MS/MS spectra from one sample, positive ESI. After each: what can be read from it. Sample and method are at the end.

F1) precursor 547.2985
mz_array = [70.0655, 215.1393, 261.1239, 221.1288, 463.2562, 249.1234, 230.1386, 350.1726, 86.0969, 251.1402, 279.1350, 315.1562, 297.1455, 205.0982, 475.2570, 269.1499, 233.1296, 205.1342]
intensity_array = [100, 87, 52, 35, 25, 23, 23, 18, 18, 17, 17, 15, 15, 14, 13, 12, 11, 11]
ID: Small ions: 86.0969 C5H12N+, 70.0655 C4H8N+. Often a marker: 86.0969 (leucine or isoleucine immonium), 70.0655 (proline immonium); isomers are possible. No formula scored well. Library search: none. RT 263 s.

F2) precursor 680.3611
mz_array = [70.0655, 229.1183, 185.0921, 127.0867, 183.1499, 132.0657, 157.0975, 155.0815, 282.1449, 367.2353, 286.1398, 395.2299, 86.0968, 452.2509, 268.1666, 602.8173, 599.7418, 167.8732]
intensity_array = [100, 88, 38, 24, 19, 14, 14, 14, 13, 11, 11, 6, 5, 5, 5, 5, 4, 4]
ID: Small ions: 157.0975 C7H13N2O2+, 155.0815 C7H11N2O2+, 132.0657 C5H10NO3+, 127.0867 C6H11N2O+, 86.0968 C5H12N+, 70.0655 C4H8N+. Often a marker: 70.0655 (proline immonium); isomers are possible. No formula scored well. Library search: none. RT 264 s.

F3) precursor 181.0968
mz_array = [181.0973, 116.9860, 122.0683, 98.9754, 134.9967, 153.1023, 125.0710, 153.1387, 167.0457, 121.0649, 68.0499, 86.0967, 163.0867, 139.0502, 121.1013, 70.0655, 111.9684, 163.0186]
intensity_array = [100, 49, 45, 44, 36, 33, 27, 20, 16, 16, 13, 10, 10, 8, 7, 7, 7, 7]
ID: Ion formula C9H13N2O2+; adduct and structure open. This scan alone may not settle the call. RT 269 s.

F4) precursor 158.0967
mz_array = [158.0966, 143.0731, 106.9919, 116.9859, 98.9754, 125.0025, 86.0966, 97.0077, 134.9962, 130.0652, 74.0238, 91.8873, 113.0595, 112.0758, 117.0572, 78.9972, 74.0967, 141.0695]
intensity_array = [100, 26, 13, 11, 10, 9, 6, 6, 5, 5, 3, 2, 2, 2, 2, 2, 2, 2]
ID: Ion formula C11H12N+; adduct and structure open. May be an in-source fragment. RT 269 s.

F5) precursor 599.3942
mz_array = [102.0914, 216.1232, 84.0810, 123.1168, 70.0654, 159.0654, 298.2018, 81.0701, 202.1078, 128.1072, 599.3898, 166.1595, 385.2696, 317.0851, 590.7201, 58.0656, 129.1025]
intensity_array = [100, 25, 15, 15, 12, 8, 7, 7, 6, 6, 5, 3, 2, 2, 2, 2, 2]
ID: Small ions: 128.1072 C7H14NO+, 123.1168 C9H15+, 102.0914 C5H12NO+, 84.0810 C5H10N+, 81.0701 C6H9+, 70.0654 C4H8N+. No formula scored well. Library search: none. RT 272 s.

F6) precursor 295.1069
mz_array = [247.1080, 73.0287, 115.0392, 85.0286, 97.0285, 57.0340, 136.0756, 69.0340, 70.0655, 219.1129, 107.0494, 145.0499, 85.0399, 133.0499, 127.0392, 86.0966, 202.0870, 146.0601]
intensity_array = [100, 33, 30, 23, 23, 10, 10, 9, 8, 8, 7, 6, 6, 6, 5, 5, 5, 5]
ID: Small ions: 136.0756 C8H10NO+, 127.0392 C6H7O3+, 115.0392 C5H7O3+, 107.0494 C7H7O+, 97.0285 C5H5O2+, 86.0966 C5H12N+, 85.0399 C3H5N2O+, 85.0286 C4H5O2+, 73.0287 C3H5O2+, 70.0655 C4H8N+, 69.0340 C4H5O+, 57.0340 C3H5O+. Tentative formulas, best first: C17H15N2O3+ (90% of fragment height). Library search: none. RT 274 s.

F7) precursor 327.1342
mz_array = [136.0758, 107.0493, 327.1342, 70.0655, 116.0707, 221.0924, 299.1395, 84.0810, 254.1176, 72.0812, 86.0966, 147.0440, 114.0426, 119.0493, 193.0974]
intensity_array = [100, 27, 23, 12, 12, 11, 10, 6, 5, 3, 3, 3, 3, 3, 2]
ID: Likely O=C1NC(Cc2ccc(O)cc2)C(=O)NC1Cc1ccc(O)cc1 or a close isomer (C18H18N2O4, [M+H]+). Confidence 0.77. RT 281 s.
Chance of each structure for C18H18N2O4 [M+H]+: O=C1NC(Cc2ccc(O)cc2)C(=O)NC1Cc1ccc(O)cc1 77%; none of these 23%
Peak formulas, by exact mass: 327.1342 = precursor; 299.1395 = C17H19N2O3+ (CO lost); 254.1176 = C16H16NO2+ (C2H3NO2 lost); 221.0924 = C11H13N2O3+; 136.0758 = C8H10NO+; 116.0707 = C5H10NO2+; 107.0493 = C7H7O+; 84.0810 = C5H10N+; 70.0655 = C4H8N+

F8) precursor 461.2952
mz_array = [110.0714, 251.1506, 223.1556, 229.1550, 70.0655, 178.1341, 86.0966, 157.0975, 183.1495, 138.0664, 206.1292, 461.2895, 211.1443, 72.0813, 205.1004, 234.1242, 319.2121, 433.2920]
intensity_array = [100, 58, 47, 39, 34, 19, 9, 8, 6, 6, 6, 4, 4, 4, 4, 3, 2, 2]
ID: Small ions: 157.0975 C7H13N2O2+, 138.0664 C6H8N3O+, 110.0714 C5H8N3+, 86.0966 C5H12N+, 70.0655 C4H8N+. Often a marker: 110.0714 (histidine immonium), 70.0655 (proline immonium); isomers are possible. No formula scored well. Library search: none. RT 292 s.

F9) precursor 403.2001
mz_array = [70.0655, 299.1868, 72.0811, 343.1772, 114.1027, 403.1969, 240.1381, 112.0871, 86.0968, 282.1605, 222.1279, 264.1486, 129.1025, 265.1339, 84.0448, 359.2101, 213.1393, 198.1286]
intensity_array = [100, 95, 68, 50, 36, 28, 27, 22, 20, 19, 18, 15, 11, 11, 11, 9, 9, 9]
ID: Small ions: 129.1025 C6H13N2O+, 114.1027 C5H12N3+, 112.0871 C5H10N3+, 86.0968 C5H12N+, 84.0448 C4H6NO+, 72.0811 C4H10N+, 70.0655 C4H8N+. Often a marker: 86.0968 (leucine or isoleucine immonium), 70.0655 (proline immonium); isomers are possible. No formula scored well. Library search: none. RT 293 s.

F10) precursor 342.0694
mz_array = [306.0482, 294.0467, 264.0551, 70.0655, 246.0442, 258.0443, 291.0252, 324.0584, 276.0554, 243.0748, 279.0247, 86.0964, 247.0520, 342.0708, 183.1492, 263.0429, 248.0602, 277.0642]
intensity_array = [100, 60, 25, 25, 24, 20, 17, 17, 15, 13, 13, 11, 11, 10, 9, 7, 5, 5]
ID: Neutral losses: H2O to 324.0584, 2 H2O to 306.0482. Small ions: 86.0964 C5H12N+, 70.0655 C4H8N+. Often a marker: 70.0655 (proline immonium); isomers are possible. No formula scored well. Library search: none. RT 299 s.

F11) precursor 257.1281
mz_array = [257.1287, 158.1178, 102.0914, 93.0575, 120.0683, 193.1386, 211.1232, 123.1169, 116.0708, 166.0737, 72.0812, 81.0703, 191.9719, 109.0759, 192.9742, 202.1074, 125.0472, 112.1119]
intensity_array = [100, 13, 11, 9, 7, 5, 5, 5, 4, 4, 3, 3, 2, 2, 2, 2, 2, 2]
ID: Neutral losses: CH2O2 to 211.1232. Small ions: 123.1169 C9H15+, 116.0708 C5H10NO2+, 109.0759 C6H9N2+, 102.0914 C5H12NO+, 81.0703 C6H9+, 72.0812 C4H10N+. No formula scored well. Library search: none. RT 304 s.

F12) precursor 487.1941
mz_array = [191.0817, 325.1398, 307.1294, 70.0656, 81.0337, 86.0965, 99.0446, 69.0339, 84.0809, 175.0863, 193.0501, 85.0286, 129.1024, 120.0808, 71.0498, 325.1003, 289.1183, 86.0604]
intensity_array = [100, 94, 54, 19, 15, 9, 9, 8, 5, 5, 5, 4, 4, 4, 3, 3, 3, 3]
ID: Likely formula C21H30N2O11 ([M+H]+, ion C21H31N2O11+). Confidence 0.77. RT 304 s.
Peak formulas, by exact mass: 325.1398 = C15H21N2O6+; 307.1294 = C15H19N2O5+; 193.0501 = C10H9O4+; 191.0817 = C10H11N2O2+; 175.0863 = C10H11N2O+; 129.1024 = C6H13N2O+; 99.0446 = C5H7O2+; 86.0965 = C5H12N+; 85.0286 = C4H5O2+; 84.0809 = C5H10N+; 81.0337 = C5H5O+; 70.0656 = C4H8N+; 69.0339 = C4H5O+

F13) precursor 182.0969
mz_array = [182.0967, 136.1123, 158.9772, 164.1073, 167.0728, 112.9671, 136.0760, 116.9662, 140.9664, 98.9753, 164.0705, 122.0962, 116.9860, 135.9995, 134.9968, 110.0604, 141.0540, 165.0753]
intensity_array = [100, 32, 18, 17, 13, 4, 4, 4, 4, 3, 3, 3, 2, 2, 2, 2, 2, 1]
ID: Best ion formula, uncertain: C13H12N+. This scan alone may not settle the call. RT 306 s.

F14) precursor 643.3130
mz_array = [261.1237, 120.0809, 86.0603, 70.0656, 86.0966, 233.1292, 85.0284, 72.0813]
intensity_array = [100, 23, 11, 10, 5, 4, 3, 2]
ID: Small ions: 120.0809 C8H10N+, 86.0603 C4H8NO+, 70.0656 C4H8N+. Often a marker: 120.0809 (phenylalanine immonium); isomers are possible. No formula scored well. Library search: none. RT 311 s.

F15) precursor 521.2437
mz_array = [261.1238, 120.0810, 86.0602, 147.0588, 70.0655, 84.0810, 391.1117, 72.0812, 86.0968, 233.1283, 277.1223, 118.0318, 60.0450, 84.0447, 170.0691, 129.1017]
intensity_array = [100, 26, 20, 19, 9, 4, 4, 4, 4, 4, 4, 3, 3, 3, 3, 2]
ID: The ion at 261.1238 would be the monomer if this is a proton-bound dimer. Small ions: 120.0810 C8H10N+, 86.0602 C4H8NO+, 70.0655 C4H8N+. Often a marker: 120.0810 (phenylalanine immonium); isomers are possible. Tentative formulas, best first: C25H37N4O6S+ (96% of fragment height). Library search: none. RT 313 s.

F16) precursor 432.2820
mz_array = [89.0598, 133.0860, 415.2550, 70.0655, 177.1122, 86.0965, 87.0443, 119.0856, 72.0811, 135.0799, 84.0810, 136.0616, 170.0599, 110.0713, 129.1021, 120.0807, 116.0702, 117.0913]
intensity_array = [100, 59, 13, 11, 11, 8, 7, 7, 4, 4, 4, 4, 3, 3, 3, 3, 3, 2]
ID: Likely Nonaethylene glycol, OCCOCCOCCOCCOCCOCCOCCOCCOCCO (C18H38O10, [M+NH4]+). Likely class: Organooxygen compounds. Confidence 0.85. RT 316 s.
Chance of each structure for C18H38O10 [M+NH4]+: Nonaethylene glycol, OCCOCCOCCOCCOCCOCCOCCOCCOCCO 85%; none of these 15%
Peak formulas, by exact mass: 415.2550 = C18H39O10+ (NH3 lost); 177.1122 = C8H17O4+ (piece *CCOCCOCCOCCO); 133.0860 = C6H13O3+ (piece *CCOCCOCCO); 119.0856 = C9H11+; 89.0598 = C4H9O2+ (piece *CCOCCO); 87.0443 = C4H7O2+

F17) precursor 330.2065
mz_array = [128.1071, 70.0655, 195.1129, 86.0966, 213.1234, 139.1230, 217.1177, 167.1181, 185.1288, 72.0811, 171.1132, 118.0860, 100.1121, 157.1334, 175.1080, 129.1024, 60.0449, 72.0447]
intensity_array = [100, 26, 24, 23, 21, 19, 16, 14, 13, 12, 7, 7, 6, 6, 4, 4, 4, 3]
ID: Small ions: 167.1181 C9H15N2O+, 139.1230 C8H15N2+, 128.1071 C7H14NO+, 118.0860 C5H12NO2+, 100.1121 C6H14N+, 86.0966 C5H12N+, 72.0811 C4H10N+, 70.0655 C4H8N+. Often a marker: 86.0966 (leucine or isoleucine immonium), 70.0655 (proline immonium); isomers are possible. No formula scored well. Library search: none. RT 317 s.

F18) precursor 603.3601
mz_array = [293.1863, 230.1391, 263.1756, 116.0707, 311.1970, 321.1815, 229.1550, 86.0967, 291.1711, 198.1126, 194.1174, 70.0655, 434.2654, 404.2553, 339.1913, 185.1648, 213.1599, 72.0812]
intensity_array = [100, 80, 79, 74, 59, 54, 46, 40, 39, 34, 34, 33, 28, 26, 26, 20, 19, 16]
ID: Best ion formula, uncertain: C28H51N4O10+. Confidence 0.59. RT 343 s.
Peak formulas, by exact mass: 434.2654 = C25H38O6+•; 404.2553 = C24H36O5+•; 339.1913 = C17H27N2O5+; 321.1815 = C17H25N2O4+; 311.1970 = C16H27N2O4+; 293.1863 = C16H25N2O3+; 291.1711 = C16H23N2O3+; 263.1756 = C15H23N2O2+; 230.1391 = C11H20NO4+; 229.1550 = C11H21N2O3+; 213.1599 = C11H21N2O2+; 198.1126 = C10H16NO3+; 194.1174 = C11H16NO2+; 185.1648 = C10H21N2O+; 116.0707 = C5H10NO2+; 86.0967 = C5H12N+; 72.0812 = C4H10N+; 70.0655 = C4H8N+

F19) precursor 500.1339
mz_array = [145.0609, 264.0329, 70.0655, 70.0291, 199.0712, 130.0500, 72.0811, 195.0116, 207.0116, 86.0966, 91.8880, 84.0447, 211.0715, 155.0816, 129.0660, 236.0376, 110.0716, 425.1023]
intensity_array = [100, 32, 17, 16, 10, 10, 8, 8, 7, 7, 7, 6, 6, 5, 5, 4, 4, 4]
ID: Small ions: 145.0609 C5H9N2O3+, 130.0500 C5H8NO3+, 86.0966 C5H12N+, 84.0447 C4H6NO+, 72.0811 C4H10N+, 70.0655 C4H8N+, 70.0291 C3H4NO+. Often a marker: 70.0655 (proline immonium); isomers are possible. Tentative formulas, best first: C20H26N3O10S+ (96% of fragment height). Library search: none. RT 345 s.

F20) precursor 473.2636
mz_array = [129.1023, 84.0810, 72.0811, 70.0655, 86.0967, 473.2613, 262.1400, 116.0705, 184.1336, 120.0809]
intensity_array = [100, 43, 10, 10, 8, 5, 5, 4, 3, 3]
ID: Small ions: 129.1023 C6H13N2O+, 86.0967 C5H12N+, 84.0810 C5H10N+, 72.0811 C4H10N+, 70.0655 C4H8N+. Often a marker: 84.0810 (lysine or pipecolate immonium); isomers are possible. No formula scored well. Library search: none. RT 348 s.

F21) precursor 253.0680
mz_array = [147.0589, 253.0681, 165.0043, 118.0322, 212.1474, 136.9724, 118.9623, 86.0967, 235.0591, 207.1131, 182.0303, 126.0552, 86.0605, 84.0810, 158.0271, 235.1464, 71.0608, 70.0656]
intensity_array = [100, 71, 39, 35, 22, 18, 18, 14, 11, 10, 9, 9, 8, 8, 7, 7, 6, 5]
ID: Likely formula C8H16N2O3S2 ([M+H]+, ion C8H17N2O3S2+). Likely class: Carboxylic acids and derivatives. Confidence 0.89. RT 350 s.
Chance of each structure for C8H16N2O3S2 [M+H]+: NCCC(=O)NCCSSCCC(=O)O (in silico) 20%; none of these 80%
Peak formulas, by exact mass: 253.0681 = precursor; 182.0303 = C5H12NO2S2+ (C3H5NO lost); 165.0043 = C5H9O2S2+ (C3H8N2O lost); 158.0271 = C6H8NO2S+ (C2H9NOS lost); 147.0589 = C5H11N2OS+; 136.9724 = C3H5O2S2+; 126.0552 = C6H8NO2+; 118.9623 = C3H3OS2+; 118.0322 = C4H8NOS+; 86.0967 = C5H12N+; 86.0605 = C4H8NO+; 84.0810 = C5H10N+; 71.0608 = C3H7N2+; 70.0656 = C4H8N+

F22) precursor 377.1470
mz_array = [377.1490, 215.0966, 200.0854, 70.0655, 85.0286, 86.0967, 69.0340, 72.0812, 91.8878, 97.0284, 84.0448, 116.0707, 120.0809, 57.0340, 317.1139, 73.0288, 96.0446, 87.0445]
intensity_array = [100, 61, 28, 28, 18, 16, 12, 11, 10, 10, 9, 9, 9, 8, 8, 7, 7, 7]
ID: Small ions: 120.0809 C8H10N+, 116.0707 C5H10NO2+, 97.0284 C5H5O2+, 96.0446 C5H6NO+, 87.0445 C4H7O2+, 86.0967 C5H12N+, 85.0286 C4H5O2+, 84.0448 C4H6NO+, 73.0288 C3H5O2+, 72.0812 C4H10N+, 70.0655 C4H8N+, 69.0340 C4H5O+, 57.0340 C3H5O+. Often a marker: 86.0967 (leucine or isoleucine immonium), 84.0448 (glutamate or glutamine fragment), 70.0655 (proline immonium); isomers are possible. No formula scored well. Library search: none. RT 363 s.

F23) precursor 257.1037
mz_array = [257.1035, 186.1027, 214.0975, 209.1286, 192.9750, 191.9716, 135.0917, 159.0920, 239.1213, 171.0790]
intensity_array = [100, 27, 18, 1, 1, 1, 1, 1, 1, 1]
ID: Likely Lumiflavin, Cc1cc2nc3c(O)nc(=O)nc-3n(C)c2cc1C (C13H12N4O2, [M+H]+). Confidence 0.82. RT 366 s.
Chance of each structure for C13H12N4O2 [M+H]+: Lumiflavin, Cc1cc2nc3c(O)nc(=O)nc-3n(C)c2cc1C 82%; none of these 18%
Peak formulas, by exact mass: 257.1035 = precursor; 214.0975 = C12H12N3O+ (HNCO lost); 186.1027 = C11H12N3+ (C2HNO2 lost)

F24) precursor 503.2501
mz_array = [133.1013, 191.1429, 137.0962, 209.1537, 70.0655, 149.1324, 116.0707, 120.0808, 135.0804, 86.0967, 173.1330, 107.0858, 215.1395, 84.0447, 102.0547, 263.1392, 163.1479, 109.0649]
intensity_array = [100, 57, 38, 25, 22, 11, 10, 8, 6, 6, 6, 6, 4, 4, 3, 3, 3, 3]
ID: Small ions: 173.1330 C13H17+, 149.1324 C11H17+, 137.0962 C9H13O+, 135.0804 C9H11O+, 133.1013 C10H13+, 120.0808 C8H10N+, 116.0707 C5H10NO2+, 107.0858 C8H11+, 86.0967 C5H12N+, 70.0655 C4H8N+. Often a marker: 70.0655 (proline immonium); isomers are possible. Tentative formulas, best first: C25H35N4O7+ (100% of fragment height). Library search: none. RT 373 s.

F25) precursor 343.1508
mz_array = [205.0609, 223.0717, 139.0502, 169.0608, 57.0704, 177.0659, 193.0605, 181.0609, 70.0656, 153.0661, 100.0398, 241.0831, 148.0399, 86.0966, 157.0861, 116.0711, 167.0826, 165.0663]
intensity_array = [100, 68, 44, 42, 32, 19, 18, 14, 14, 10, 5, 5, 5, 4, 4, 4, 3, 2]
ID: Small ions: 169.0608 C7H9N2O3+, 153.0661 C7H9N2O2+, 139.0502 C6H7N2O2+, 100.0398 C4H6NO2+, 70.0656 C4H8N+, 57.0704 C4H9+. Tentative formulas, best first: C15H23N2O7+ (82% of fragment height). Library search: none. RT 373 s.

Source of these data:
Source given for the study: 818|Bacteroides thetaiotaomicron
MS platform: Q Exactive
Preparation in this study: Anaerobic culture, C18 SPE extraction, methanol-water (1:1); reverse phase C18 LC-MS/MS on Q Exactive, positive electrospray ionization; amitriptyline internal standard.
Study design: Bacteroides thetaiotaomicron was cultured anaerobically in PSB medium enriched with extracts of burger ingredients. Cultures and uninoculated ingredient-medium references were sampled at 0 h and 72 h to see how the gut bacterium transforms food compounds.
Medium: PSB
Time: 72 h
Method: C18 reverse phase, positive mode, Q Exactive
Treatment: Fries extract
Extract: C18 SPE, methanol-water (1:1)
Dataset: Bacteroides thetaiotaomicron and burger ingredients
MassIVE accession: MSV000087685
